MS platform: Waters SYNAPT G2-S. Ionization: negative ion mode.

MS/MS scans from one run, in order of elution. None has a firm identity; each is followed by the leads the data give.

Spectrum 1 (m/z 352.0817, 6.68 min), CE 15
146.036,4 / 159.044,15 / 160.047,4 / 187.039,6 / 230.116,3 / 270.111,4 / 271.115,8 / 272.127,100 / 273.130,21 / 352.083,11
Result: Losses from the precursor: SO3 to 272.127. Tentative formulas, best first: C11H18N3O8S-, score 0.22.

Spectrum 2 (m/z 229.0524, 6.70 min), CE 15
70.026,12 / 93.034,10 C6H5O- / 103.020,8 / 133.065,7 C9H9O- (CH4O3S lost) / 144.059,12 / 149.097,100 C10H13O- (SO3 lost) / 149.814,5 / 150.101,17 / 164.114,15 / 175.035,5 / 184.090,13 / 184.983,4 / 187.038,5 / 189.052,4 / 208.868,17 / 211.038,7 / 229.053,14 C10H13O4S- (precursor)
Result: Ion C10H13O4S-, likely [M-H]- of C10H14O4S; structure open. Likely class: Organic sulfuric acids and derivatives. This scan alone may not settle the call.
Candidates for C10H14O4S [M-H]-, with the chance of each: thymol sulfate, Cc1ccc(C(C)C)c(OS(=O)(=O)O)c1, p=0.09; (2-methyl-5-propan-2-ylphenyl) hydrogen sulfate, Cc1ccc(C(C)C)cc1OS(=O)(=O)O, p=0.08; other, p=0.83

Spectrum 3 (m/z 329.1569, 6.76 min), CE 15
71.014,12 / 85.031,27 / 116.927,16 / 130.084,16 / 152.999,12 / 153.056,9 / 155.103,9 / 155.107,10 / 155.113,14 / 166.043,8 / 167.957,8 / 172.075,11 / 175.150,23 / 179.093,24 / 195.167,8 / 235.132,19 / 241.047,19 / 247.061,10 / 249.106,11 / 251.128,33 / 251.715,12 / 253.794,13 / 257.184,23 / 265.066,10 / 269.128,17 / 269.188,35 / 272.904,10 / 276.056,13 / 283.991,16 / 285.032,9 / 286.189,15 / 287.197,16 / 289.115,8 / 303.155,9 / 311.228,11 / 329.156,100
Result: No annotation.

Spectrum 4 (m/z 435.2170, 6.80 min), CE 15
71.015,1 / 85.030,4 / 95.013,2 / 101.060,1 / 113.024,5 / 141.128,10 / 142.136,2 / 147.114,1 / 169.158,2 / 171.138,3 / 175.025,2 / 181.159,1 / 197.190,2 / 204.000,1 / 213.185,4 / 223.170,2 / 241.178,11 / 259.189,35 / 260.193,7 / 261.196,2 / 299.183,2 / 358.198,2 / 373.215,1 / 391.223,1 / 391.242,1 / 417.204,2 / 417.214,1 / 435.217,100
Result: No annotation.

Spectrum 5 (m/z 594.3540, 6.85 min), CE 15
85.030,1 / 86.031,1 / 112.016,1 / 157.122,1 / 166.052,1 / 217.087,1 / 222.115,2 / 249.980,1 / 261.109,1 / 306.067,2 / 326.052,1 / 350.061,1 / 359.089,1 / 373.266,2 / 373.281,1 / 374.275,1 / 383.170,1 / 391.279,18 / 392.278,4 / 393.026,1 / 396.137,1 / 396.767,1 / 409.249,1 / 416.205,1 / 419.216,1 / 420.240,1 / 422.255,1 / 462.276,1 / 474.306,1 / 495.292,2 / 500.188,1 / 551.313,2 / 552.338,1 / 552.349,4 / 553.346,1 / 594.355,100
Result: Losses from the precursor: C8H13NO5 to 391.279.

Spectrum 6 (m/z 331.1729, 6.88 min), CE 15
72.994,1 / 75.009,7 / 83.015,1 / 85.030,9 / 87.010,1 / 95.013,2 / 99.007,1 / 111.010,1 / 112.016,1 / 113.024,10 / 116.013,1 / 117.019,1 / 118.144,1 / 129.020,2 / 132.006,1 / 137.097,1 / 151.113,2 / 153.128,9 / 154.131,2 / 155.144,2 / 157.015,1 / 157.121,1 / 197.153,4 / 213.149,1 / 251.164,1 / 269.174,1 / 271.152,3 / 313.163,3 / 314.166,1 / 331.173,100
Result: Losses from the precursor: H2O to 313.163, C2H4O2 to 271.152.

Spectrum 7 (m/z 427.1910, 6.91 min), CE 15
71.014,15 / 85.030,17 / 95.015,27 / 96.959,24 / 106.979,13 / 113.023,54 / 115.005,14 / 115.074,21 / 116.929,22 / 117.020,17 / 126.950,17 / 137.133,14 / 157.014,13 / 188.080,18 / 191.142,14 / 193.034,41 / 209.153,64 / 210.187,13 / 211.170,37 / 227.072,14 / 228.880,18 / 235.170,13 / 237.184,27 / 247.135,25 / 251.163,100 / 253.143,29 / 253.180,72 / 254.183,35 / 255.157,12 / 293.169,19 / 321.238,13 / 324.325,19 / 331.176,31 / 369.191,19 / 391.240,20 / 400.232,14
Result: Not annotated.

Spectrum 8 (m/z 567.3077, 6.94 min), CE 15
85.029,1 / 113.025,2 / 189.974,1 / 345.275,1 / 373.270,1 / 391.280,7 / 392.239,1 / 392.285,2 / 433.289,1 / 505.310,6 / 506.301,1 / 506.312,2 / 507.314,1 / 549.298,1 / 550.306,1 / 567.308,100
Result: Losses from the precursor: H2O to 549.298. Tentative formulas, best first: C32H43N2O7-, score 0.46.

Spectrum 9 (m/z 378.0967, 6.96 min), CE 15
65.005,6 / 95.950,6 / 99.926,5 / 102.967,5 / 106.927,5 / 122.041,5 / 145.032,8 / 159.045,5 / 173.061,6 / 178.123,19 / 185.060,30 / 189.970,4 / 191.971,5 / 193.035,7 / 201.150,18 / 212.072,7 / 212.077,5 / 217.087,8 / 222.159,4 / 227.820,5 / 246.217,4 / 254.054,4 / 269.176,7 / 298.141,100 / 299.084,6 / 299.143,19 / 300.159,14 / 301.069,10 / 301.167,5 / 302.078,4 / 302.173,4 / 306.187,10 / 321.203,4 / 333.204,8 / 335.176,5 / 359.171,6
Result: Losses from the precursor: SO3 to 298.141. Tentative formulas, best first: C13H20N3O8S-, score 0.14.

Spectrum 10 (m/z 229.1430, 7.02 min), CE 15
54.069,9 / 70.971,3 / 71.050,15 C4H7O- / 139.117,5 / 167.143,100 C11H19O- (CH2O3 lost) / 168.147,22 / 211.132,42 / 212.137,6 / 229.144,27 C12H21O4- (precursor)
Result: Ion C12H21O4-, likely [M-H]- of C12H22O4; structure open. Likely class: Fatty Acyls. This scan alone may not settle the call.
Candidates for C12H22O4 [M-H]-, with the chance of each: Dodecanedioic acid, O=C(O)CCCCCCCCCCC(=O)O, p=0.39; other, p=0.61

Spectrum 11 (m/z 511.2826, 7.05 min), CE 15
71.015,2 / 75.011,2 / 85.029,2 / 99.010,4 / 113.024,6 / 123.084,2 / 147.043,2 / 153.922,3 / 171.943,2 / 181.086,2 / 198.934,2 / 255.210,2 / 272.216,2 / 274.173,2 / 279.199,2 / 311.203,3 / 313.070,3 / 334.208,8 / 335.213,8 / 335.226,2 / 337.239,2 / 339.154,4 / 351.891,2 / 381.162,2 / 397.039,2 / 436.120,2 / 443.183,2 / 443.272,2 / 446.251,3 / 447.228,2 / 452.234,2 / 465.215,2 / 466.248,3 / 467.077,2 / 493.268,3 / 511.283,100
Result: Tentative formulas, best first: C29H39N2O6-, score 0.51. The first would be C29H40N2O6 as [M-H]-. If C29H39N2O6-: fragments: 493.268 C29H37N2O5-, 447.228 C27H31N2O4-, 339.154 C16H23N2O6-, 337.239 C20H33O4-, 335.213 C22H27N2O-, 313.070 C17H13O6-, 311.203 C21H27O2-, 181.086 C10H13O3-, 147.043 C4H7N2O4-, 113.024 C5H5O3-, 99.010 C4H3O3-, 85.029 C4H5O2-, 71.015 C3H3O2-.

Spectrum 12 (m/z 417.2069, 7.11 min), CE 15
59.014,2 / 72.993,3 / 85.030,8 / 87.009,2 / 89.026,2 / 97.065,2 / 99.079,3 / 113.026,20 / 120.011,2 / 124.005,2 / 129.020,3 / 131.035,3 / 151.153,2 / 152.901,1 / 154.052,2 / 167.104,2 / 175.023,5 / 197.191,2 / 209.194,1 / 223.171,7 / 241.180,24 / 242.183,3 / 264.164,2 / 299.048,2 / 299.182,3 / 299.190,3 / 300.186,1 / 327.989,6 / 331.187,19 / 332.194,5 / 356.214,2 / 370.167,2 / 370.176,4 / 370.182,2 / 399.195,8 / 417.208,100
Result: Losses from the precursor: H2O to 399.195.

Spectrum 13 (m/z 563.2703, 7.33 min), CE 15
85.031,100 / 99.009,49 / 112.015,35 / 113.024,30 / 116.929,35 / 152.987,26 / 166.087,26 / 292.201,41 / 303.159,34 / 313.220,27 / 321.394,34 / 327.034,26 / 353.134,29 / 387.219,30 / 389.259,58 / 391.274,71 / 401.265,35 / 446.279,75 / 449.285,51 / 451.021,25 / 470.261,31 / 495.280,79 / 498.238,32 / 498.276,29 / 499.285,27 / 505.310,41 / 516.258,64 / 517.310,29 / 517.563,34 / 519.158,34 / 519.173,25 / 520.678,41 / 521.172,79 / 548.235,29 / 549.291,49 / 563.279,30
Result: Tentative composition C26H43O13-. Much of the strong signal is not assigned to this ion.

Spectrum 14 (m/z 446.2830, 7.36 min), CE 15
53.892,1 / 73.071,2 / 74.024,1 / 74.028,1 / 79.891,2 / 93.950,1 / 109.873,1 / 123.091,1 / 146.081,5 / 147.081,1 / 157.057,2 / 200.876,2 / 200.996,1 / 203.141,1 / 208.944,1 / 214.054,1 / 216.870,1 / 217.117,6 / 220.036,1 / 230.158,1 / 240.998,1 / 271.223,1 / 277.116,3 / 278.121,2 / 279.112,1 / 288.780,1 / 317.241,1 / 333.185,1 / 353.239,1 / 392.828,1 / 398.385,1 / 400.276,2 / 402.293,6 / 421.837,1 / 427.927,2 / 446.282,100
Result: Losses from the precursor: CO2 to 402.293, CH2O2 to 400.276, C5H7NO3 to 317.241.

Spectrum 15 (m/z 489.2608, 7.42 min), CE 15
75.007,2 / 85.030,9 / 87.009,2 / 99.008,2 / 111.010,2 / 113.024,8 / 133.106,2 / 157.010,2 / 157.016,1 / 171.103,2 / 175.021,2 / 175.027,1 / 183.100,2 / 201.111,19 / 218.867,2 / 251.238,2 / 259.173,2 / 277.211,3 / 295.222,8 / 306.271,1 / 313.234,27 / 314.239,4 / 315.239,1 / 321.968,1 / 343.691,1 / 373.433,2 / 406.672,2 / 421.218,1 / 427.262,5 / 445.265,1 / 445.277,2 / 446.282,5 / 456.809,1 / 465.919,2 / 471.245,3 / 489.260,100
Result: Unknown.

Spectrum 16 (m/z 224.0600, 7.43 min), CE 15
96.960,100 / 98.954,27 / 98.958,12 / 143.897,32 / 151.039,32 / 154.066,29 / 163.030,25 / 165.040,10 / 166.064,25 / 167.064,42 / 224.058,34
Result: Reads as multiply charged ion. This ion alone may not settle the call.
